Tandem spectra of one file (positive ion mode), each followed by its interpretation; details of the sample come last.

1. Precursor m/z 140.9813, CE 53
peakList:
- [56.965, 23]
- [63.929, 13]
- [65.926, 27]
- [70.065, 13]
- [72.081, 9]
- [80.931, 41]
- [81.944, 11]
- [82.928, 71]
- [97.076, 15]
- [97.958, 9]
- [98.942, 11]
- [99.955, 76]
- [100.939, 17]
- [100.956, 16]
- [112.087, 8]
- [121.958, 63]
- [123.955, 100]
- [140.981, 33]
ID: Reads as inorganic or metal-containing ion. Retention time: 1595 s.

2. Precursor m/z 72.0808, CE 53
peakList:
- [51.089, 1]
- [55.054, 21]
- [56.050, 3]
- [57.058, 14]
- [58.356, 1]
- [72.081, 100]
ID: Likely formula C4H9N ([M+H]+, ion C4H10N+). Retention time: 1596 s.
Annotated peaks: 72.081 = C4H10N+ (precursor) | 56.050 = C3H6N+ (loss of CH4) | 55.054 = C4H7+ (loss of NH3)

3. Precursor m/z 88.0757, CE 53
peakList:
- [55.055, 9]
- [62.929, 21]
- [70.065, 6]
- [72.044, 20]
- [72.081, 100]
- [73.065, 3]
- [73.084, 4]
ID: Ion formula C4H10NO+; adduct and structure open. Retention time: 1604 s.

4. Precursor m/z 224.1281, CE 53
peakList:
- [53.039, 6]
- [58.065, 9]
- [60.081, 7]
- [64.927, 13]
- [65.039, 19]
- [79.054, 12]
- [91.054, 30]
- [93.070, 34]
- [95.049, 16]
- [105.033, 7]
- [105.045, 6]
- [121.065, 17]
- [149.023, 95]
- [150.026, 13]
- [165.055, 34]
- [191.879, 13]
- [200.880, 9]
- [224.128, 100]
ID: Ion formula C12H18NO3+; adduct and structure open. Retention time: 1619 s.
Annotated peaks: 224.128 = C12H18NO3+ (precursor) | 165.055 = C9H9O3+ (loss of C3H9N) | 121.065 = C8H9O+ | 105.033 = C7H5O+ | 95.049 = C6H7O+ | 93.070 = C7H9+ | 91.054 = C7H7+ | 79.054 = C6H7+ | 65.039 = C5H5+ | 60.081 = C3H10N+ | 58.065 = C3H8N+ | 53.039 = C4H5+

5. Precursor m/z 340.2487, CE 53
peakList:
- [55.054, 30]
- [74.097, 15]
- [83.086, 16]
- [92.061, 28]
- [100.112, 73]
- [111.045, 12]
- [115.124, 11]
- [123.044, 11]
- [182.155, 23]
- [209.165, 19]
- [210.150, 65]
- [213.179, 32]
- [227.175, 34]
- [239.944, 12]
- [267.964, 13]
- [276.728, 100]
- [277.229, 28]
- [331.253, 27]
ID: Fragments with one fitting formula: 123.044 C7H7O2+, 100.112 C6H14N+, 83.086 C6H11+, 74.097 C4H12N+, 55.054 C4H7+. Retention time: 1619 s.

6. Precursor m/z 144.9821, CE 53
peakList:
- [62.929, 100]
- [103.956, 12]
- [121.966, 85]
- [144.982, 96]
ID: Reads as inorganic or metal-containing ion. Retention time: 1620 s.

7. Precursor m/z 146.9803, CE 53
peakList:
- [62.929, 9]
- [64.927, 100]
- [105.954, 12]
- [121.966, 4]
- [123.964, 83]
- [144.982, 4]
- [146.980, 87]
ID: Reads as inorganic or metal-containing ion. Retention time: 1620 s.

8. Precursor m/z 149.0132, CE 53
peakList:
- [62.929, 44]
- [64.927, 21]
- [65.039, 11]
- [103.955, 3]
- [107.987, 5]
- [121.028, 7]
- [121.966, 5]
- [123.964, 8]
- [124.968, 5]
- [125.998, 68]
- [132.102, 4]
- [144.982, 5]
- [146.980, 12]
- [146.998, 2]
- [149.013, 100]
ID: Unknown. Retention time: 1621 s.

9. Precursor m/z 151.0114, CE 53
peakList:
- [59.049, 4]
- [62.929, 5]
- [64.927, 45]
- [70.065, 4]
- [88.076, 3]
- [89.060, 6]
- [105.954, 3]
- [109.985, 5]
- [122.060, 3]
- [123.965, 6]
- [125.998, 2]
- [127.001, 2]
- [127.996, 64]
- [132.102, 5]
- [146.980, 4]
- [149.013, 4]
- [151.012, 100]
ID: No annotation. Retention time: 1621 s.

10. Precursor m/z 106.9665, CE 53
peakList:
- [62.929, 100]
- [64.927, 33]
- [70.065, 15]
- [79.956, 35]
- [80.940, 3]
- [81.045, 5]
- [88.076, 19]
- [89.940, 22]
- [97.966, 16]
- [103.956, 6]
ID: Reads as inorganic or metal-containing ion. Retention time: 1621 s.

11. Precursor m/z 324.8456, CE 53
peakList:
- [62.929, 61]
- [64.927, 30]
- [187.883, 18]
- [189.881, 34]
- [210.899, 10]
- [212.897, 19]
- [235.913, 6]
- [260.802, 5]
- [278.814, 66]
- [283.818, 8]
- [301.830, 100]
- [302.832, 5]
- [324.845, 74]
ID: Reads as inorganic or metal-containing ion. Retention time: 1622 s.

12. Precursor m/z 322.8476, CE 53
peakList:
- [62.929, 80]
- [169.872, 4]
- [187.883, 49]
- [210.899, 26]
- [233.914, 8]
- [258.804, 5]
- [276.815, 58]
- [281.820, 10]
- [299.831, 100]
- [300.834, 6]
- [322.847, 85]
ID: Reads as inorganic or metal-containing ion. Retention time: 1622 s.

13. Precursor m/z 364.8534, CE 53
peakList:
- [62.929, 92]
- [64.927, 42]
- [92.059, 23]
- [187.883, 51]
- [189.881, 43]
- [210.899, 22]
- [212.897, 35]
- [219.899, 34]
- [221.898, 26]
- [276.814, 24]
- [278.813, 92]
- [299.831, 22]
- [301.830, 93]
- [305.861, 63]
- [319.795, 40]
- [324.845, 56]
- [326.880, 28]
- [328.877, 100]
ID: Reads as inorganic or metal-containing ion. Retention time: 1622 s.

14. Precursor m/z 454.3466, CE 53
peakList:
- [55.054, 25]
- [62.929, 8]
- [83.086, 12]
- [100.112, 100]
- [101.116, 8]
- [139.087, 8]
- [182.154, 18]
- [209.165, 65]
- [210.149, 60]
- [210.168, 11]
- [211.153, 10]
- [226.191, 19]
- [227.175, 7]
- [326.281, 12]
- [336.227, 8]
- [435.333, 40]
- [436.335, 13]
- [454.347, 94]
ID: [M+H]+ of C24H44N4O4; best candidate, uncertain: O=C1CCCCC(=O)NCCCCCCNC(=O)CCCCC(=O)NCCCCCCN1. Likely class: Lactams. The selected precursor is its M+1 isotope peak. Retention time: 1623 s.

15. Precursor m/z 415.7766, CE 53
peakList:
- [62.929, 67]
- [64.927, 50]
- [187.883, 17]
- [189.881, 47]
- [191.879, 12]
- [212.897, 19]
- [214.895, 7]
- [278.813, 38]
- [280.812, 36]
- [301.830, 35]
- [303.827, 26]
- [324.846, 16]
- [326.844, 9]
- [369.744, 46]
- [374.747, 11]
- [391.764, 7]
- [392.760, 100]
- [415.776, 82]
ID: Reads as inorganic or metal-containing ion. Retention time: 1623 s.

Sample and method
Instrument: Thermo Q Exactive Orbitrap
Run type: pooled QC
Method: MS/MS positive mode
Sample metadata: chromatography: HILIC; SeQuant ZIC-pHILIC (150 x 4.2 mm, 5 um); material: Cultured cells
Data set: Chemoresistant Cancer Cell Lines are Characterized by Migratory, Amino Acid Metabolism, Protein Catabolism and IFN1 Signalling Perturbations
